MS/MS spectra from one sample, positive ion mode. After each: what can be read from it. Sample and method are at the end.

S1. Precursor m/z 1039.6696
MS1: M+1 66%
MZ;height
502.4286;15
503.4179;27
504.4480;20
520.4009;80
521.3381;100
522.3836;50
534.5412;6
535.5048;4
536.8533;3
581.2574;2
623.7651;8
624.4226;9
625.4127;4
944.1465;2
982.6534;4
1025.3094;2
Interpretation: Tentative composition C52H101N2O14P2+. This ion alone may not settle the call. Some main peaks are unassigned, so the spectrum may be mixed. Observed at 82.0 min. Energy setting: 35.

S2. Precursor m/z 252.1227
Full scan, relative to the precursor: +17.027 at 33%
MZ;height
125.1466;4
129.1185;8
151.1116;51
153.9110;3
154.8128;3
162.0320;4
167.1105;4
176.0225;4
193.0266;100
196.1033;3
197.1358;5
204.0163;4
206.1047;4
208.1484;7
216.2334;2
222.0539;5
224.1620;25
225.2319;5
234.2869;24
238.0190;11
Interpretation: Tentative composition C13H18NO4+. Some main peaks are unassigned, so the spectrum may be mixed. Observed at 82.4 min. Energy setting: 35.

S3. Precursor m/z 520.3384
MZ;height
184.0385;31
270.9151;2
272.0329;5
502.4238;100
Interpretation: Tentative composition C26H51NO7P+. This scan alone may not settle the call. Some main peaks are unassigned, so the spectrum may be mixed. The spectrum may be mixed. Observed at 82.6 min. Energy setting: 35.

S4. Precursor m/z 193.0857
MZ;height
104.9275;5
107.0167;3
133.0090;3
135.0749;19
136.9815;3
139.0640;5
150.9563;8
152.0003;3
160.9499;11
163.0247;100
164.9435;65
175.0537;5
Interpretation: Tentative composition C11H13O3+. This scan alone may not settle the call. Some main peaks are unassigned, so the spectrum may be mixed. The spectrum may be mixed. Observed at 82.1 min. Energy setting: 35.

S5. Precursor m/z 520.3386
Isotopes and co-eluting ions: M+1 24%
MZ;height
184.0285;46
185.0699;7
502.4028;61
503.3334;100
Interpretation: Tentative composition C26H51NO7P+. This scan alone may not settle the call. Observed at 82.2 min. Energy setting: 35.

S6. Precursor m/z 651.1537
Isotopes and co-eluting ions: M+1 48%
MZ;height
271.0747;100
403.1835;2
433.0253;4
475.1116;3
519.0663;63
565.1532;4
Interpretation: Formula candidates: C23H32N4O16P+, score 0.10. Observed at 82.3 min. Energy setting: 35.

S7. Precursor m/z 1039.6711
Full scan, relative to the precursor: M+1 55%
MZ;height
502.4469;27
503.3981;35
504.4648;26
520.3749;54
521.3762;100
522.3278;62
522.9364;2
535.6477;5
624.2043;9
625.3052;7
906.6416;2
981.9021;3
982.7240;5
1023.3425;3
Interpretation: Tentative composition C52H101N2O14P2+. This ion alone may not settle the call. Some main peaks are unassigned, so the spectrum may be mixed. Observed at 82.0 min. Energy setting: 35.

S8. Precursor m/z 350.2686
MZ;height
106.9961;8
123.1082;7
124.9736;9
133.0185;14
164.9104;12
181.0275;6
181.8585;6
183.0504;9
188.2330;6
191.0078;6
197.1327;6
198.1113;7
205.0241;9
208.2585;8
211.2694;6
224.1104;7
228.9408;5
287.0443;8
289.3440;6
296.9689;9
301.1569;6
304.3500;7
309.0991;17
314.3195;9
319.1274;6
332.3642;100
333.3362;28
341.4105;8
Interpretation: Tentative composition C21H36NO3+. Some main peaks are unassigned, so the spectrum may be mixed. Observed at 82.1 min. Energy setting: 35.

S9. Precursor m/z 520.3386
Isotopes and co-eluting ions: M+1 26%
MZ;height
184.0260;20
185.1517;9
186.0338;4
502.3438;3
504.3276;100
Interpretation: Tentative composition C26H51NO7P+. This scan alone may not settle the call. Some main peaks are unassigned, so the spectrum may be mixed. Observed at 81.7 min. Energy setting: 35.

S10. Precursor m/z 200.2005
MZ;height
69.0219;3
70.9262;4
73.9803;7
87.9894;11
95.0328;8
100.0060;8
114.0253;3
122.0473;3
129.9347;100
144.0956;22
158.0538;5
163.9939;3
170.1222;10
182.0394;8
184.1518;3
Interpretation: Tentative composition C12H26NO+. Some main peaks are unassigned, so the spectrum may be mixed. The spectrum may be mixed. Observed at 81.8 min. Energy setting: 35.

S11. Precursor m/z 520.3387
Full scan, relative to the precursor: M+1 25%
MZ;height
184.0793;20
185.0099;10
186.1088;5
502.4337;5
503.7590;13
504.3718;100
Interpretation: Tentative composition C26H51NO7P+. This scan alone may not settle the call. Some main peaks are unassigned, so the spectrum may be mixed. Observed at 82.2 min. Energy setting: 35.

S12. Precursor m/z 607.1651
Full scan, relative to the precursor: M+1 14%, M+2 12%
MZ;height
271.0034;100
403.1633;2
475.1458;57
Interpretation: Formula candidates: C28H31O15+, score 0.77. The first would be C28H30O15 as [M+H]+. Observed at 82.4 min. Energy setting: 35.

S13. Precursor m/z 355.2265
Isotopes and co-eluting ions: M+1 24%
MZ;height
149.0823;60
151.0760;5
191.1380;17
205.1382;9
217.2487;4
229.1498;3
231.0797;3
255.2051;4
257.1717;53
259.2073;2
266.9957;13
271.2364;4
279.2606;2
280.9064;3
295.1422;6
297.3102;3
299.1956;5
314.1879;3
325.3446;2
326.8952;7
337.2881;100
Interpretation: No annotation. Observed at 83.0 min. Energy setting: 35.

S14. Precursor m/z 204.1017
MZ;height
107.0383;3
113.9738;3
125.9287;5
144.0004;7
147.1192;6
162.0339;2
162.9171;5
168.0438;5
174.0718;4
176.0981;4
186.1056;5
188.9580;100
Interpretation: Tentative composition C12H14NO2+. This scan alone may not settle the call. Some main peaks are unassigned, so the spectrum may be mixed. Observed at 82.1 min. Energy setting: 35.

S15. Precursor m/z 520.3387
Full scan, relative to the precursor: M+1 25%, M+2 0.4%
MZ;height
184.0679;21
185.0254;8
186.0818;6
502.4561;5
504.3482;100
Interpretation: Tentative composition C26H51NO7P+. This scan alone may not settle the call. Observed at 82.3 min. Energy setting: 35.

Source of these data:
Listed for the study as a whole: Petroselinum crispum, blank sample
Instrument: LTQ-FT (Thermo Fisher Scientific)
This injection: tissue: shoot; cultivar: Paramount; organism: Petroselinum crispum; treatment: greenhouse grown
Data set: LC-MS analysis of parsley
